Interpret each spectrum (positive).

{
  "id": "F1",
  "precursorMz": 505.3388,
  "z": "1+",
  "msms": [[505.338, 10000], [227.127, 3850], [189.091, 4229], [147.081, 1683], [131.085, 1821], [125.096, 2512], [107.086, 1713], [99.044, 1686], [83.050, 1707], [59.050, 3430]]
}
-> Low-mass fragments fit 131.085 C10H11+, 107.086 C8H11+, 83.050 C5H7O+, 59.050 C3H7O+. Candidate ion formulas, none certain: C26H49O9+, score 0.29. Retention 3.1 min.

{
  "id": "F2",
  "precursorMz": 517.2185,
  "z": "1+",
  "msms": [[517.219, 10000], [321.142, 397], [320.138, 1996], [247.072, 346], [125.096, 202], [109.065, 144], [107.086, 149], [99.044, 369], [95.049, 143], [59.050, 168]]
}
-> Low-mass fragments fit 107.086 C8H11+, 59.050 C3H7O+. Candidate ion formulas, none certain: C24H38O10P+, score 0.10. Retention 3.1 min.

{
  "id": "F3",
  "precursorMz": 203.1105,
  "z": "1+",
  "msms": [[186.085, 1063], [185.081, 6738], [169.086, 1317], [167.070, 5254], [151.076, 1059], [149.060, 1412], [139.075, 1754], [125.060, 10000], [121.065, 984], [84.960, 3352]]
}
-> Best ion formula, uncertain: C9H16NO4+. What was isolated is the M+1 isotope of that ion. Retention 1.0 min.

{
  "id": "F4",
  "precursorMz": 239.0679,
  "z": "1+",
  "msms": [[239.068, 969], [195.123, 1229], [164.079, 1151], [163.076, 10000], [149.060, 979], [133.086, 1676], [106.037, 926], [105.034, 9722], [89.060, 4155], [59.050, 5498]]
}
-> Low-mass fragments fit 89.060 C4H9O2+, 59.050 C3H7O+. Retention 1.5 min.

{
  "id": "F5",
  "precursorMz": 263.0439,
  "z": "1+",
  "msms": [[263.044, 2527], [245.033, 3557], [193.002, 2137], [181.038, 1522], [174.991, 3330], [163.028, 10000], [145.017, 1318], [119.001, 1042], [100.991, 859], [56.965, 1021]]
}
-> Losses from the precursor: H2O to 245.033. Candidate ion formulas, none certain: C7H11N4O5S+, score 0.23. Retention 0.4 min.

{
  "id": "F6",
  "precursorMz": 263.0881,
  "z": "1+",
  "msms": [[263.089, 10000, "precursor"], [227.128, 940], [223.094, 3770], [217.038, 1500], [209.118, 795], [197.028, 1333], [183.139, 930], [181.122, 795], [181.050, 1112, "C9H9O4+ (loss of C3H7NaO)"], [87.044, 4480, "C4H7O2+ (loss of C8H9NaO3)"]]
}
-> Ion C12H16NaO5+, likely [M+Na]+ of C12H16O5; structure open. Retention 1.6 min.

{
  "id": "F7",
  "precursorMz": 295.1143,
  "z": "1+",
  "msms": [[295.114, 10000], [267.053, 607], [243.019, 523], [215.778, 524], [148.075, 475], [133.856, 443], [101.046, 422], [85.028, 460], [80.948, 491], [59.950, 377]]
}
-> Best ion formula, uncertain: C13H20NaO6+. This ion alone may not settle the call. Retention 0.6 min.

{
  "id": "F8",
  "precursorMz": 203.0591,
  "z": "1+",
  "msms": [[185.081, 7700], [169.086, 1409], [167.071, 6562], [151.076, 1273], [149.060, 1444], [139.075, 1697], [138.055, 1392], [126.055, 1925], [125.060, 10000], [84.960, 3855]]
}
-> No annotation. Retention 1.0 min.

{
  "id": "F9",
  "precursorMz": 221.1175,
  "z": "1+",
  "msms": [[221.118, 2908, "precursor"], [193.038, 1417], [175.112, 1359, "C12H15O+ (loss of CH2O2)"], [175.028, 4504], [163.076, 1252, "C10H11O2+ (loss of C3H6O)"], [161.096, 1837, "C11H13O+ (loss of C2H4O2)"], [133.065, 2397, "C9H9O+ (loss of C4H8O2)"], [107.086, 1261, "C8H11+ (loss of C5H6O3)"], [107.049, 10000, "C7H7O+ (loss of C6H10O2)"], [56.965, 1716]]
}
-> Ion C13H17O3+, likely [M+H]+ of C13H16O3; structure open. Retention 2.7 min.

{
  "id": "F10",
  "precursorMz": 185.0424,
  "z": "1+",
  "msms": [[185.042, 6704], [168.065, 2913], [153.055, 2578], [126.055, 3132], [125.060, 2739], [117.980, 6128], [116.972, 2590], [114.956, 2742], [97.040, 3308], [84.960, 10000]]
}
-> Best ion formula, uncertain: C6H10NaO5+. This ion alone may not settle the call. Some main peaks are unassigned, so the spectrum may be mixed. Retention 0.4 min.

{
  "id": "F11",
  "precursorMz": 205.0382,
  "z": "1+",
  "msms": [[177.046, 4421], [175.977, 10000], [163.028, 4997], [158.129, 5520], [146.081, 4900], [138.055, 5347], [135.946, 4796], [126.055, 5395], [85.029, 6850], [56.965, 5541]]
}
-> Losses from the precursor: C2H2O to 163.028. Low-mass fragments fit 85.029 C4H5O2+. Retention 0.4 min.

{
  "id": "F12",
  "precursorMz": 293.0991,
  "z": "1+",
  "msms": [[293.099, 10000, "precursor"], [265.036, 957], [257.137, 458], [123.080, 451, "C8H11O+ (loss of C5H7NaO5)"], [109.065, 643, "C7H9O+ (loss of C6H9NaO5)"], [101.060, 465, "C5H9O2+ (loss of C8H9NaO4)"], [99.044, 586, "C5H7O2+ (loss of C8H11NaO4)"], [97.065, 422, "C6H9O+ (loss of C7H9NaO5)"], [81.070, 581, "C6H9+"], [71.049, 431, "C4H7O+"]]
}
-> Ion C13H18NaO6+, likely [M+Na]+ of C13H18O6; structure open. This ion alone may not settle the call. Retention 1.8 min.

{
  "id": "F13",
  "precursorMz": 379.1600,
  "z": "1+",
  "msms": [[259.118, 3037, "C12H19O6+ (loss of C4H8O4)"], [199.097, 4348, "C10H15O4+ (loss of C6H12O6)"], [181.086, 5913, "C10H13O3+ (loss of C6H14O7)"], [127.039, 10000, "C6H7O3+"], [109.029, 2859, "C6H5O2+"], [103.039, 4780, "C4H7O3+"], [101.060, 5903, "C5H9O2+"], [97.028, 2754, "C5H5O2+"], [85.029, 5576, "C4H5O2+"], [73.065, 3843, "C4H9O+"]]
}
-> Ion C16H27O10+, likely [M+H]+ of C16H26O10; structure open. Retention 1.4 min.

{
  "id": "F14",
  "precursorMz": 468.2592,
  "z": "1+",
  "msms": [[451.266, 2314], [409.219, 2132], [263.080, 2383, "C13H13NO5+•"], [251.126, 3005], [245.069, 5708, "C13H11NO4+•"], [193.085, 2420, "C11H13O3+"], [167.070, 10000, "C9H11O3+"], [163.075, 2289, "C10H11O2+"], [140.068, 2590], [87.044, 2244, "C4H7O2+"]]
}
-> Best ion formula, uncertain: C24H38NO8+. Retention 2.3 min.

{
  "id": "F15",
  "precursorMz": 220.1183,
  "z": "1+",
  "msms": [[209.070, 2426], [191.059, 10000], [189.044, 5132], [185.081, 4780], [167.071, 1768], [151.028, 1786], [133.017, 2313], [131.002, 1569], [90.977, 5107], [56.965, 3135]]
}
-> Ion C9H18NO5+, likely [M+NH4]+ of C9H14O5; structure open. Some main peaks are unassigned, so the spectrum may be mixed. Retention 0.8 min.

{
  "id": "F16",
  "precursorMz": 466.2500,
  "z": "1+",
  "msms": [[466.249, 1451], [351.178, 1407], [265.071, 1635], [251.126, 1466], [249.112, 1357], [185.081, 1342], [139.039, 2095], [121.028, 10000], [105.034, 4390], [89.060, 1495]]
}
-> Low-mass fragments fit 89.060 C4H9O2+. Retention 2.4 min.

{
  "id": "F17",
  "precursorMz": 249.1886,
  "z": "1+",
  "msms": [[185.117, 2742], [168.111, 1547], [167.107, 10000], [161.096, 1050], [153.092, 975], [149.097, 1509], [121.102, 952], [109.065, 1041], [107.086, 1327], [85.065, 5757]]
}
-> Unassigned. Retention 1.4 min.

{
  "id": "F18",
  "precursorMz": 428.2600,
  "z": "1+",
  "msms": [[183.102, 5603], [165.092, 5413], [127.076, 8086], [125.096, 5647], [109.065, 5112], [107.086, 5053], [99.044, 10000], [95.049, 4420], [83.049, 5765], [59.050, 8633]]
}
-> Low-mass fragments fit 107.086 C8H11+, 59.050 C3H7O+. Candidate ion formulas, none certain: C29H34NO2+, score 0.23. Retention 2.8 min.

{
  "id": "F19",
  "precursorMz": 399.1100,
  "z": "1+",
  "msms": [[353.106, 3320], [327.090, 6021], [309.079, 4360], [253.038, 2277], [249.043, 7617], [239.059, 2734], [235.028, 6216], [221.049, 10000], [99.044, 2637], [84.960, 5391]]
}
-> Losses from the precursor: CH2O2 to 353.106. Candidate ion formulas, none certain: C21H20ClN2O4+, score 0.17. Retention 2.7 min.

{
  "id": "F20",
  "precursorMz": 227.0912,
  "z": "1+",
  "msms": [[227.090, 7984, "precursor"], [209.081, 3957, "C11H13O4+ (loss of H2O)"], [203.059, 4078], [191.107, 2686], [178.062, 3477, "C10H10O3+•"], [167.107, 2205], [167.070, 10000, "C9H11O3+ (loss of C2H4O2)"], [163.112, 2636], [125.060, 6198, "C7H9O2+ (loss of C4H6O3)"], [109.101, 2258, "C8H13+ (loss of C3H2O5)"]]
}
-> Ion C11H15O5+, likely [M+H]+ of C11H14O5; structure open. Retention 1.7 min.

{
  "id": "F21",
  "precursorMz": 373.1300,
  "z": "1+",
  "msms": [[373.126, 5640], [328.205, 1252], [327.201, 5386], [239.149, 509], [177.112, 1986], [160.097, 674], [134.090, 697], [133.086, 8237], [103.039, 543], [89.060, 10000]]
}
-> Low-mass fragments fit 103.039 C4H7O3+, 89.060 C4H9O2+. Retention 1.7 min.

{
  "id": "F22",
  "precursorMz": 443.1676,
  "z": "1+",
  "msms": [[443.168, 10000, "precursor"], [414.161, 1278], [413.156, 6494, "C21H26NaO7+ (loss of CH2O)"], [412.149, 5776, "C21H25NaO7+•"], [398.130, 758], [397.126, 1705, "C20H22NaO7+ (loss of C2H6O)"], [261.110, 728, "C13H18NaO4+ (loss of C9H10O4)"], [230.138, 1078], [216.123, 1011], [189.052, 3054, "C9H10NaO3+"]]
}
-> Best ion formula, uncertain: C22H28NaO8+. Retention 2.4 min.

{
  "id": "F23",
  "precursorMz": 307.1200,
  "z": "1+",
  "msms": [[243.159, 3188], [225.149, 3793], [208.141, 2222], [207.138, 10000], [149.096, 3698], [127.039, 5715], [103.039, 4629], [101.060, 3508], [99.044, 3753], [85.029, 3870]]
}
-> Low-mass fragments fit 103.039 C4H7O3+, 85.029 C4H5O2+. Candidate ion formulas, none certain: C13H23O6S+, score 0.15. Retention 1.8 min.

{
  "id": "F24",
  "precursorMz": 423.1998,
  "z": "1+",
  "msms": [[193.086, 1932, "C11H13O3+"], [181.086, 543, "C10H13O3+"], [168.074, 980], [167.070, 10000, "C9H11O3+"], [163.075, 1622, "C10H11O2+"], [161.060, 804, "C10H9O2+"], [151.075, 369], [133.065, 385], [131.049, 562, "C9H7O+"], [107.049, 524, "C7H7O+"]]
}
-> [M+H]+ of C22H30O8; best candidate, uncertain: 5,5'-Dimethoxysecoisolariciresinol, COc1cc(CC(CO)C(CO)Cc2cc(OC)c(O)c(OC)c2)cc(OC)c1O. Likely class: Dibenzylbutane lignans. Retention 2.3 min.
Structure candidates for C22H30O8 [M+H]+, most likely first: 5,5'-Dimethoxysecoisolariciresinol, COc1cc(CC(CO)C(CO)Cc2cc(OC)c(O)c(OC)c2)cc(OC)c1O: 0.56 | COc1cc(CC(O)C(O)CC(O)CCc2cc(OC)c(O)c(OC)c2)ccc1O: 0.04 | other: 0.40

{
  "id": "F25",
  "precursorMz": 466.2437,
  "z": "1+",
  "msms": [[303.051, 185], [267.156, 175], [267.123, 107], [250.116, 1476], [249.112, 10000, "C14H17O4+"], [181.049, 398], [177.055, 129], [159.081, 115], [151.039, 443, "C8H7O3+"], [137.059, 188]]
}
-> Best ion formula, uncertain: C24H36NO8+. Retention 2.1 min.

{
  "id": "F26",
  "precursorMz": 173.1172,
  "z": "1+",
  "msms": [[155.107, 10000, "C9H15O2+ (loss of H2O)"], [150.014, 8984], [148.977, 5898], [138.044, 2539], [130.966, 3191], [122.019, 4180], [99.044, 4138, "C5H7O2+ (loss of C4H10O)"], [97.065, 7695, "C6H9O+ (loss of C3H8O2)"], [96.053, 2566], [95.086, 3718, "C7H11+ (loss of C2H6O3)"]]
}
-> Ion C9H17O3+, likely [M+H]+ of C9H16O3; structure open. Retention 1.5 min.

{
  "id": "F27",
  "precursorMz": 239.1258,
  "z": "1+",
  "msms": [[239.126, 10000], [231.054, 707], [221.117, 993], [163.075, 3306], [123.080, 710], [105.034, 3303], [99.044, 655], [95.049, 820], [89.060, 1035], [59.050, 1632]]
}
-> Low-mass fragments fit 89.060 C4H9O2+, 59.050 C3H7O+. Retention 2.0 min.

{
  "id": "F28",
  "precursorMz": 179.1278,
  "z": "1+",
  "msms": [[179.126, 2452, "precursor"], [119.049, 6602], [117.091, 3849, "C6H13O2+ (loss of C2H6O2)"], [105.034, 1895], [91.054, 1532, "C7H7+ (loss of CH12O4)"], [89.060, 6055, "C4H9O2+ (loss of C4H10O2)"], [79.018, 1490], [73.065, 10000, "C4H9O+ (loss of C4H10O3)"], [73.029, 1433, "C3H5O2+ (loss of C5H14O2)"], [58.066, 2713]]
}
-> Tentatively 2-[2-(2-Ethoxyethoxy)ethoxy]ethanol, CCOCCOCCOCCO or a related isomer (C8H18O4, [M+H]+). Likely class: Organooxygen compounds. Retention 1.5 min.
Structure candidates for C8H18O4 [M+H]+, most likely first: 2-[2-(2-Ethoxyethoxy)ethoxy]ethanol, CCOCCOCCOCCO: 0.41 | other: 0.59

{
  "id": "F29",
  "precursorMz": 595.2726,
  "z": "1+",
  "msms": [[310.168, 135], [310.134, 1749], [309.164, 361], [309.130, 10000, "C14H22NaO6+"], [307.115, 134], [267.156, 163], [235.091, 111], [234.086, 1121, "C11H15NaO4+•"], [181.050, 138], [137.060, 309]]
}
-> Best ion formula, uncertain: C28H44NaO12+. Retention 2.0 min.

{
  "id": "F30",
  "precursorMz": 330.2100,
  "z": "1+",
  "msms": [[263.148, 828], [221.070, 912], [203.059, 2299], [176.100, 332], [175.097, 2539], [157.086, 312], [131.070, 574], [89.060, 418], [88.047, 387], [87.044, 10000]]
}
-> Low-mass fragments fit 87.044 C4H7O2+. Candidate ion formulas, none certain: C17H32NO3S+, score 0.14. Retention 1.6 min.

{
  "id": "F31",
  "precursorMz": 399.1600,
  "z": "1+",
  "msms": [[233.102, 390], [193.086, 629, "C11H13O3+"], [150.063, 897], [149.060, 10000, "C9H9O2+"], [145.050, 398], [117.091, 539, "C6H13O2+"], [105.034, 1064, "C7H5O+"], [99.044, 1702, "C5H7O2+"], [89.060, 1837, "C4H9O2+"], [59.050, 1455, "C3H7O+"]]
}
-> Best ion formula, uncertain: C18H27N2O6S+. This ion alone may not settle the call. Retention 2.9 min.

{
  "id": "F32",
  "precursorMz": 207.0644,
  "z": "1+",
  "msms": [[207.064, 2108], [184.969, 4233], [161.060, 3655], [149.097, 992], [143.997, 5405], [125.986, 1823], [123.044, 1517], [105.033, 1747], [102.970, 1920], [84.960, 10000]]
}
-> Best ion formula, uncertain: C11H11O4+. A better scan would help confirm this. Some main peaks are unassigned, so the spectrum may be mixed. Retention 0.7 min.

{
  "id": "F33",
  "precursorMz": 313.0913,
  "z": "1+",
  "msms": [[296.140, 640], [267.016, 1190], [197.012, 637], [169.050, 760, "C8H9O4+ (loss of C6H8O4)"], [152.042, 939], [151.039, 10000, "C8H7O3+ (loss of C6H10O5)"], [149.060, 612, "C9H9O2+ (loss of C5H8O6)"], [125.060, 773, "C7H9O2+ (loss of C7H8O6)"], [105.034, 1628, "C7H5O+"], [81.034, 646, "C5H5O+"]]
}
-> Ion C14H17O8+, likely [M+H]+ of C14H16O8; structure open. Retention 2.4 min.

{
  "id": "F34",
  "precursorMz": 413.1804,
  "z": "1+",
  "msms": [[193.086, 1155, "C11H13O3+"], [150.063, 1066], [149.060, 10000, "C9H9O2+"], [115.039, 1409, "C5H7O3+"], [113.060, 613, "C6H9O2+"], [105.034, 1294, "C7H5O+"], [99.044, 539, "C5H7O2+"], [89.060, 2483, "C4H9O2+"], [87.044, 847, "C4H7O2+"], [59.050, 1329, "C3H7O+"]]
}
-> Ion C20H29O9+, likely [M+H]+ of C20H28O9; structure open. Likely class: Benzene and substituted derivatives. Retention 3.1 min.

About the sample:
Species: Homo sapiens
Mass spectrometer: Q Exactive
Sample metadata: method: C18 reverse phase, positive ESI, Q Exactive; extract: ethanol-water (9:1); material: arm skin swab; time: day 3
Keywords: SEED, untargeted metabolomics, fecal
Repository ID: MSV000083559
